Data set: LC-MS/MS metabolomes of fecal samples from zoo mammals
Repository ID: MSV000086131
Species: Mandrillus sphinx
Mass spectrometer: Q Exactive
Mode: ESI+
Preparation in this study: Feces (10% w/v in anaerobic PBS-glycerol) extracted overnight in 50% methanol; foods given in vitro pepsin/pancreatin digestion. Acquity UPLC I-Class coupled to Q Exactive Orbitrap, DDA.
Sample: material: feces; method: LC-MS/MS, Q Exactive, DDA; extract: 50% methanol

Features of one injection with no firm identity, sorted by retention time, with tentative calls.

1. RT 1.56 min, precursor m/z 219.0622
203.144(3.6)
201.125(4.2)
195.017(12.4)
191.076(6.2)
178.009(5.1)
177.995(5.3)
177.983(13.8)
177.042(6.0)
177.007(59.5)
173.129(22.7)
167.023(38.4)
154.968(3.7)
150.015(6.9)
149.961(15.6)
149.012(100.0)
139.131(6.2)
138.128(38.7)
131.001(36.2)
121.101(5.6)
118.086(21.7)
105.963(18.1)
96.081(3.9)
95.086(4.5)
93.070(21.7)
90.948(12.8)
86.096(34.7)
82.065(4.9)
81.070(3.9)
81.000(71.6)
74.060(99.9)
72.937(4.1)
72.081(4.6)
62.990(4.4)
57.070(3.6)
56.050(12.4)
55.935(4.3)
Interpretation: Small ions: 93.070 C7H9+, 86.096 C5H12N+, 74.060 C3H8NO+, 56.050 C3H6N+. Possible markers: 86.096 (leucine or isoleucine immonium).

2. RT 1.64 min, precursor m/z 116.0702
116.071(100.0) <precursor>
113.964(2.2)
98.984(2.2)
98.060(5.1) <C5H8NO+ loss of H2O>
93.020(3.4)
88.095(4.3)
87.092(41.3)
84.015(5.6)
75.044(6.1) <C3H7O2+ loss of C2H3N>
74.060(29.0) <C3H8NO+ loss of C2H2O>
72.044(3.4) <C3H6NO+ loss of C2H4O>
70.065(6.5) <C4H8N+ loss of CH2O2>
68.050(2.7)
60.045(26.7) <C2H6NO+ loss of C3H4O>
59.069(5.6)
58.065(67.1) <C3H8N+ loss of C2H2O2>
57.034(21.9) <C3H5O+ loss of C2H5NO>
56.965(12.4)
56.050(16.9) <C3H6N+ loss of C2H4O2>
Interpretation: C5H10NO2+; most likely C5H9NO2 as [M+H]+. No structure assigned. Confidence 0.85.

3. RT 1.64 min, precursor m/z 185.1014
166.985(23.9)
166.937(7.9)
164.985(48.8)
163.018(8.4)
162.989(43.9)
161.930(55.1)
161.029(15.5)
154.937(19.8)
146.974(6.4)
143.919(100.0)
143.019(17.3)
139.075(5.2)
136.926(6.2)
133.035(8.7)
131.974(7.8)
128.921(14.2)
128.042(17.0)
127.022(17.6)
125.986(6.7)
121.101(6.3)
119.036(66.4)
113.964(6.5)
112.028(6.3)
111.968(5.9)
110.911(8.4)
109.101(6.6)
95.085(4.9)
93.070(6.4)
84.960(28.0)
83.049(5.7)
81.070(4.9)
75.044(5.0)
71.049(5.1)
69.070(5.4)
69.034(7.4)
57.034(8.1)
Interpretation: Ion formula probably C6H17O6+. Another ion of the same compound would help confirm this. Much of the strong signal is not assigned to this ion.

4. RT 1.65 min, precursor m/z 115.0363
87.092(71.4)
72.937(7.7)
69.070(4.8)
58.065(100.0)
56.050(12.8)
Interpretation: Unassigned.

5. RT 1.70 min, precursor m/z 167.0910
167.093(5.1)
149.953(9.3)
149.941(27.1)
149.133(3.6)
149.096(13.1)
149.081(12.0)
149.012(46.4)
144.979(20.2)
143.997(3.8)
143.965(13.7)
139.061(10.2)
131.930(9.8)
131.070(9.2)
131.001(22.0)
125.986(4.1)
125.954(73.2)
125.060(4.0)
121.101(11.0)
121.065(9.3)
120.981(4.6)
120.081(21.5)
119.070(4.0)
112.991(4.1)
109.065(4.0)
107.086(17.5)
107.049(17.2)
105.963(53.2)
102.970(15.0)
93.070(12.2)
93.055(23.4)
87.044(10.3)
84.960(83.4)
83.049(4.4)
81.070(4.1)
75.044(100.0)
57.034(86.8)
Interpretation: Mass differences fit H2O to 149.081, C2H4 to 139.061. Small ions: 149.081 C6H13O4+, 139.061 C5H7N4O+, 93.055 C3H9O3+, 75.044 C3H7O2+.

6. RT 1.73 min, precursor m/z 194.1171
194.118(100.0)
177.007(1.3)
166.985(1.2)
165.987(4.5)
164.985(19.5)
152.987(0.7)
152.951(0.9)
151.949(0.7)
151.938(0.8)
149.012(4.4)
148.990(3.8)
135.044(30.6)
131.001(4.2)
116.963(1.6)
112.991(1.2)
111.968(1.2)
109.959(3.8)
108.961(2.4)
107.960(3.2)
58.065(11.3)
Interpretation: Ion formula probably C11H16NO2+.

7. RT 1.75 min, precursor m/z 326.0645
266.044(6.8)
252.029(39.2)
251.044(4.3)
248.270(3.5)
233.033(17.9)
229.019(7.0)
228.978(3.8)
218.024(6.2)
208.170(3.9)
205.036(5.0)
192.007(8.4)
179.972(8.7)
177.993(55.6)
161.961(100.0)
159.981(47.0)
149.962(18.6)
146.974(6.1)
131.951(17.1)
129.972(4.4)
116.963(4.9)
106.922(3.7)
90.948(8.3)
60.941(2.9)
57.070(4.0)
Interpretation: Reads as iron adduct ion (FeC10H22O8+). Confidence 0.85.

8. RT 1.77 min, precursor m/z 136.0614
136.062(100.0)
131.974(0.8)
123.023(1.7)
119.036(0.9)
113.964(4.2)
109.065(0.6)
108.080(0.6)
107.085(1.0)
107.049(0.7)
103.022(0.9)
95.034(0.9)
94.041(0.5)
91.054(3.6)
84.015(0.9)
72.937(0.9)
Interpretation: Ion formula probably C5H6N5+.
